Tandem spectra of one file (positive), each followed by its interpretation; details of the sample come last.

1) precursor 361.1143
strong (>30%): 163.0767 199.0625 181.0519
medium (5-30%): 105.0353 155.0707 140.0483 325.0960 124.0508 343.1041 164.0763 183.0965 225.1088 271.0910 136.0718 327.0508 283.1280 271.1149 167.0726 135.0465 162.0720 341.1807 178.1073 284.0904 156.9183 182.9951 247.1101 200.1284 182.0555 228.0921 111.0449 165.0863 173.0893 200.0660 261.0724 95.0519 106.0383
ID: Tentative composition C15H21O10+. A better scan would help confirm this. Much of the strong signal is not assigned to this ion. Elutes at 1.3 min.

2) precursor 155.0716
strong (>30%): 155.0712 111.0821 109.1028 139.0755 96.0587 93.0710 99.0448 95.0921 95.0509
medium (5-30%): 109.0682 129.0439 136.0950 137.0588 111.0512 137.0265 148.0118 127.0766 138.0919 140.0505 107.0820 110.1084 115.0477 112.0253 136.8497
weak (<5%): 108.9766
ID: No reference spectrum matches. Formula: undetermined. Mass differences fit CO to 127.0766, CO2 to 111.0821, C2H4O2 to 95.0509. By mass alone: 139.0755 C8H11O2+. Elutes at 1.3 min.

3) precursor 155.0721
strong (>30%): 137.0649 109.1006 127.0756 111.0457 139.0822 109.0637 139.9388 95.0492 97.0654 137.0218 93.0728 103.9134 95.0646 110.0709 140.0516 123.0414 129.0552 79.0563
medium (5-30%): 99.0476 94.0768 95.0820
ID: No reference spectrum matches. Formula: undetermined. Mass differences fit CO to 127.0756, C2H4O2 to 95.0492. By mass alone: 127.0756 C7H11O2+, 95.0492 C6H7O+. Elutes at 1.3 min.

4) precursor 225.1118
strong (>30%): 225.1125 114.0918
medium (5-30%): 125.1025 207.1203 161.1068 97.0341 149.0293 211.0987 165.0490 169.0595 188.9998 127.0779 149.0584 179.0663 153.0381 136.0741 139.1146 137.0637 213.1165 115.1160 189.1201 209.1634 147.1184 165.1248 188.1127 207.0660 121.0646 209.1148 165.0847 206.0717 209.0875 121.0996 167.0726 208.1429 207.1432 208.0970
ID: Tentative composition C12H17O4+. A better scan would help confirm this. Much of the strong signal is not assigned to this ion. Elutes at 1.3 min.

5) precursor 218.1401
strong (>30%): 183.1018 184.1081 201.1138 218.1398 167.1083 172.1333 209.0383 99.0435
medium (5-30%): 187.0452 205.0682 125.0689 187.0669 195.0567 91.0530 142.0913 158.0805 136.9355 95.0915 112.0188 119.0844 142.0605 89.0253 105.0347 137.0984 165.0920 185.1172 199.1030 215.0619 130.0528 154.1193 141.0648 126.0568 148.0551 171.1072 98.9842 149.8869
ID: Tentative composition C10H20NO4+. A better scan would help confirm this. Elutes at 1.4 min.

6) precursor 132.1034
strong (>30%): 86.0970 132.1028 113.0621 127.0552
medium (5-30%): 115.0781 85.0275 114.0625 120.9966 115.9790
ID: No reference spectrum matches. Formula: undetermined. Mass differences fit CH2O2 to 86.0970. By mass alone: 86.0970 C5H12N+. Elutes at 1.4 min.

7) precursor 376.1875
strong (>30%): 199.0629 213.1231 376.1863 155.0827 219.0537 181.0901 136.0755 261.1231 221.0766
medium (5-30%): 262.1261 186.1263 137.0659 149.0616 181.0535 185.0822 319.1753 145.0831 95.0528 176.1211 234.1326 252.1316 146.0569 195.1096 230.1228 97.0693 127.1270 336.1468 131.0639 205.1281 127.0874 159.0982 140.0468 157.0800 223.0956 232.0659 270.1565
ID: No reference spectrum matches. Formula: undetermined. By mass alone: 136.0755 C8H10NO+. Elutes at 1.4 min.

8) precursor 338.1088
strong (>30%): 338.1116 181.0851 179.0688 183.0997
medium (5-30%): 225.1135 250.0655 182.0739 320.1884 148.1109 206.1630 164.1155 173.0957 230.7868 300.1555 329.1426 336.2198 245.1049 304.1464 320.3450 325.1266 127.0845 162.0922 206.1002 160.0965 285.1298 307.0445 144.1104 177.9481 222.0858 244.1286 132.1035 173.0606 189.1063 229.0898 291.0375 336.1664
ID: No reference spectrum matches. Formula: undetermined. By mass alone: 160.0965 C7H14NO3+, 148.1109 C10H14N+. Elutes at 1.4 min.

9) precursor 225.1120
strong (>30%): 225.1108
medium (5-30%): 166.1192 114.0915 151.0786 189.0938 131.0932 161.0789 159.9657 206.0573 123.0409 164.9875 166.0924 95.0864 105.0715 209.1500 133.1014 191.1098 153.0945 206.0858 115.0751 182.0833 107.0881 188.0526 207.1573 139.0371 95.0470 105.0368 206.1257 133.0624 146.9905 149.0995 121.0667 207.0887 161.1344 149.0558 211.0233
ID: Tentative composition C12H17O4+. A better scan would help confirm this. Much of the strong signal is not assigned to this ion. Elutes at 1.5 min.

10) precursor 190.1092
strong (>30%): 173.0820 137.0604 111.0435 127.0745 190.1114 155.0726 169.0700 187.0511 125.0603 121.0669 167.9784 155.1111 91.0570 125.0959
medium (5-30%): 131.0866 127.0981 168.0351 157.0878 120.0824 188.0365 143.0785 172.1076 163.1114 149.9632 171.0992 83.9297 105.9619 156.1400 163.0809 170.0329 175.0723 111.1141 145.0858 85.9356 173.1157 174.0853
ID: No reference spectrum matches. Formula: undetermined. Mass differences fit NH3 to 173.0820, CH3NO to 145.0858. By mass alone: 145.0858 C7H13O3+, 125.0959 C8H13O+. Elutes at 1.5 min.

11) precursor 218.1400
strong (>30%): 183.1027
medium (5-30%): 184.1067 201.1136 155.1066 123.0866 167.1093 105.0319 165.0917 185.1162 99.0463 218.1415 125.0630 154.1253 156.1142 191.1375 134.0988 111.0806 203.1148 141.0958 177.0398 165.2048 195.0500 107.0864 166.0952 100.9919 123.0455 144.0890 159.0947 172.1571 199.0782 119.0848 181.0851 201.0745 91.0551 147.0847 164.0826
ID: Tentative composition C10H20NO4+. Elutes at 1.5 min.

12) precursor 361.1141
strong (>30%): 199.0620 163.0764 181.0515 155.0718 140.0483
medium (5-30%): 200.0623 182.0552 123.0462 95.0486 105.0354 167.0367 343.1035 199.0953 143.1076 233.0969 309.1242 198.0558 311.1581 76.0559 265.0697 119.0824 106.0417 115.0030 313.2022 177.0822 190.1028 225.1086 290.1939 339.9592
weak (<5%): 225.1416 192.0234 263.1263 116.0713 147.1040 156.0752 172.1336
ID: The ion is C15H21O10+. Elutes at 1.5 min.

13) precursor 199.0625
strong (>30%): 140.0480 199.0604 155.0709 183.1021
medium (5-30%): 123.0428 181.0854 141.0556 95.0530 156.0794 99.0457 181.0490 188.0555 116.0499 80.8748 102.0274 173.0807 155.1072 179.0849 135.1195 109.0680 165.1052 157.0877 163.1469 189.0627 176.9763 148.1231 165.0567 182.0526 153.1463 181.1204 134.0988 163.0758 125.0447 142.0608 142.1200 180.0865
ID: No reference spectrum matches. Formula: undetermined. Mass differences fit CO2 to 155.0709. By mass alone: 116.0499 C8H6N+. Elutes at 1.5 min.

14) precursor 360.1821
strong (>30%): 199.0629 [C12H9NO2+•] 163.0778 181.0515 [C12H7NO+•] 140.0477
medium (5-30%): 155.0726 [C11H9N+•] 123.0450 105.0355 343.1061 200.0659 106.0364 340.2121 219.0716 159.1072 129.8695 145.0474 170.0561 180.0759 182.0955 [C13H12N+] 258.1629 264.0977 249.0765 282.0837 95.0533 151.1016 344.1060 220.0879 114.0584 179.0317 209.1019 165.1052
weak (<5%): 195.1154 [C15H15+] 213.1455 156.0729 173.0894 202.0990 164.0800
ID: Tentative composition C20H26NO5+. Confidence 0.54. Elutes at 1.6 min.

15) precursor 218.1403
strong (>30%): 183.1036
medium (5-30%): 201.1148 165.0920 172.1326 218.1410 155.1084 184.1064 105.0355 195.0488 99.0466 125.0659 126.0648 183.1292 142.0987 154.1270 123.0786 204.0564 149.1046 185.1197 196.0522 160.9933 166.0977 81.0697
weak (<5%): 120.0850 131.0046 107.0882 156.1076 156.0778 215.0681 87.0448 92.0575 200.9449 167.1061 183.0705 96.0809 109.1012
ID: The ion is C10H20NO4+. A better scan would help confirm this. Elutes at 1.6 min.

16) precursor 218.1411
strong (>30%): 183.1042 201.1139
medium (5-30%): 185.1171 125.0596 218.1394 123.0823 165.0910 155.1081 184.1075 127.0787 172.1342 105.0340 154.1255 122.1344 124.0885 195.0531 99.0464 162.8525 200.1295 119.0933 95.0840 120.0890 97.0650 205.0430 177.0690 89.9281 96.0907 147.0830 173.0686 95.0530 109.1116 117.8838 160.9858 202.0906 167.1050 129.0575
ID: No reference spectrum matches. Formula: undetermined. Mass differences fit NH3 to 201.1139. Elutes at 1.6 min.

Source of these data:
Species: Homo sapiens
Mass spectrometer: maXis
Preparation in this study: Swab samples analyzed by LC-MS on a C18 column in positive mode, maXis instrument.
Method: C18 column, positive mode, maXis
Material: swab, mouth
Title: Surferbiome London
Keywords: surferbiome, american gut
MassIVE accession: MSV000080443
